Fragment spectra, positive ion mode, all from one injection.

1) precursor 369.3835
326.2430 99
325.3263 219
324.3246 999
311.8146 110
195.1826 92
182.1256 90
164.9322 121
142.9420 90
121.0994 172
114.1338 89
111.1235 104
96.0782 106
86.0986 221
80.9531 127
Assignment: Ion formula probably C23H49N2O+. Elutes at 491 s.

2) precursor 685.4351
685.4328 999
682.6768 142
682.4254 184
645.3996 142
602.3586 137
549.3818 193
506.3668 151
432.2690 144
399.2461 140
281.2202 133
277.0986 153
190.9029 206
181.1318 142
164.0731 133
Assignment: Composition C42H63NaO4P+; not identified further. This ion alone may not settle the call. Elutes at 579 s.

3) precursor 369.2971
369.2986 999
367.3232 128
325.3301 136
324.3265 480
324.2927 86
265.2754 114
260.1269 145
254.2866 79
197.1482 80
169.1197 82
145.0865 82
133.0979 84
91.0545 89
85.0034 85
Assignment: Small ions: 145.0865 C7H13O3+, 91.0545 C7H7+. Often a marker: 91.0545 (benzyl or tropylium); isomers are possible. Elutes at 521 s.

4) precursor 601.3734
527.3002 235 C31H43O7+ loss of C4H10O
471.2365 340 C27H35O7+
447.2920 78
415.1760 326 C23H27O7+
324.1859 264 C25H24+•
323.1859 941 C18H27O5+
268.1244 188
267.1680 85
267.1219 999 C14H19O5+
219.1769 103
163.1123 251 C11H15O+
161.0779 101
149.0615 139
117.0939 92
Assignment: Ion C35H53O8+, likely [M+H]+ of C35H52O8; structure open. Likely class: Benzene and substituted derivatives. Elutes at 517 s.
Chance of each structure for C35H52O8 [M+H]+: CC(C)(C)c1cc(CCC(=O)OCC(CO)(CO)COC(=O)CCc2cc(C(C)(C)C)c(O)c(C(C)(C)C)c2)ccc1O (in silico) 12% | something else 88%

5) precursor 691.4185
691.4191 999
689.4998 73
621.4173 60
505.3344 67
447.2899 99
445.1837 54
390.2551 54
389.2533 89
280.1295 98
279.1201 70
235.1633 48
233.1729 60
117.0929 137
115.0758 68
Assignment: Ion formula probably C40H60NaO8+. This ion alone may not settle the call. Elutes at 563 s.

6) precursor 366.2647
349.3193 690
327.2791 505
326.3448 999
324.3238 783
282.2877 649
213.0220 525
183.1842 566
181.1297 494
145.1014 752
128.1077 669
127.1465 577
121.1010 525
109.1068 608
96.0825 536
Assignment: Composition C21H36NO4+; not identified further. This scan alone may not settle the call. Much of the strong signal is not assigned to this ion. Elutes at 591 s.

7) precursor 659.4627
659.4598 999 precursor
607.3865 105
600.4423 97
599.4370 502 C34H60N2NaO5+ loss of C2H4O2
577.4497 95 C35H61O6+ loss of CH3N2NaO
551.3336 115
495.2663 217
487.3116 124 C26H44N2NaO5+
465.3349 109
439.2053 92
417.2756 121 C24H37N2O4+
353.2067 192
334.1295 94 C17H20NO6+
269.1491 143 C13H21N2O4+
Assignment: Ion formula probably C36H64N2NaO7+. The call may need more than this one scan. Elutes at 592 s.

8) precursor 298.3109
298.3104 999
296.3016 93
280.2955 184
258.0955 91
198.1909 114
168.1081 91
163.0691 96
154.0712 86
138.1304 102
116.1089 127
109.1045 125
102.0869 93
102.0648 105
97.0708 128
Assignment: Ion formula probably C19H40NO+. Elutes at 565 s.

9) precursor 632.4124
632.4121 999
630.4070 82
629.4073 54
576.3764 70
573.3939 101
572.3923 229 C32H55NNaO6+ loss of C2H4O2
521.2902 63
520.2890 114 C26H43NNaO8+
519.2939 56 C27H44NaO8+
463.2295 54 C23H36NaO8+
461.2741 80 C24H40NNaO6+•
460.2663 220 C24H39NNaO6+
348.1443 87
251.0909 52 C13H15O5+
Assignment: Ion formula probably C34H59NNaO8+. Elutes at 541 s.

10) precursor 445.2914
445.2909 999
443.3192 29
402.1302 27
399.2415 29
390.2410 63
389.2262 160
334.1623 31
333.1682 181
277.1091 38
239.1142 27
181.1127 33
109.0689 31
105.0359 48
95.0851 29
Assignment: Ion formula probably C25H42NaO5+. This ion alone may not settle the call. Elutes at 543 s.

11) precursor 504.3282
504.3293 999 precursor
446.2534 141 C23H37NNaO6+ loss of C4H10
444.3014 163
393.2102 96
392.2056 247 C19H31NNaO6+
390.1871 105 C19H29NNaO6+
332.1812 90 C17H27NNaO4+
237.1313 168
236.1261 310 C11H19NNaO3+
197.0813 251 C10H13O4+
181.1223 287 C11H17O2+
181.0885 153 C13H11N+•
153.0897 147
137.1644 97
Assignment: Ion formula probably C27H47NNaO6+. This scan alone may not settle the call. Elutes at 525 s.

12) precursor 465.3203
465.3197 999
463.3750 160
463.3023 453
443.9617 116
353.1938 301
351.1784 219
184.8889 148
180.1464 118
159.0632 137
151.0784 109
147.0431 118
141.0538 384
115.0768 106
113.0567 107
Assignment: Unassigned. Elutes at 577 s.

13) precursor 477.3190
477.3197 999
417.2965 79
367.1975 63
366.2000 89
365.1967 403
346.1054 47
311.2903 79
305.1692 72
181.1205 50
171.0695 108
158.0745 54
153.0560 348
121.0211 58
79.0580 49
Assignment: Ion formula probably C28H45O6+. Elutes at 584 s.

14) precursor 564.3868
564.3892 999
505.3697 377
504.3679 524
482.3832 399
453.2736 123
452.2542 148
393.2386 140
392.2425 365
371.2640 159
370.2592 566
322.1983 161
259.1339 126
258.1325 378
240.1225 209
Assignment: Losses from the precursor: C2H4O2 to 504.3679. Elutes at 571 s.

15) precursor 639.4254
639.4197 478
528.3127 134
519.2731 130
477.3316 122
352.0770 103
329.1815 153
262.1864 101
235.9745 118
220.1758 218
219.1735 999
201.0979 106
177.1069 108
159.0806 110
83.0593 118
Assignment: Ion formula probably C39H59O7+. This ion alone may not settle the call. Elutes at 518 s.

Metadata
Sample origin: Mus musculus
MS platform: maXis
Method: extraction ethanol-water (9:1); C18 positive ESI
Extract: ethanol-water (9:1)
Sex: female
Genotype: specific pathogen free
Health: healthy
Project: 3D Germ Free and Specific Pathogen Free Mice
